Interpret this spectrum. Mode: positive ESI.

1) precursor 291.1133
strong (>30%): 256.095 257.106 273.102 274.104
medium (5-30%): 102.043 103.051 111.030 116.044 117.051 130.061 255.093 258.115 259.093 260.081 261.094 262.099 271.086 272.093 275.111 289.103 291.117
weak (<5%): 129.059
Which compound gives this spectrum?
Ion C18H15N2O2+, likely [M+H]+ of C18H14N2O2; structure open. Retention 16.1 min.

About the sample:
Listed for the study as a whole: Salinispora, Pseudomonas stutzeri, Pseudomonas plecoglossicida, Bacillus velezensis
Instrument: micrOTOF-Q II
Preparation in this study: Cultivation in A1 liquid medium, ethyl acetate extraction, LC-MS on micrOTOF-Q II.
Study design: Marine bacterial isolates were grown in A1 liquid medium and extracted with ethyl acetate for molecular networking. The runs cover different isolates plus a medium control.
Sample metadata: medium: A1 liquid medium; material: culture extract; extract: ethyl acetate
Project: Dataset Creation from GNPS Molcular Networking - LOTE03
Keywords: Marine, Bacteria
MassIVE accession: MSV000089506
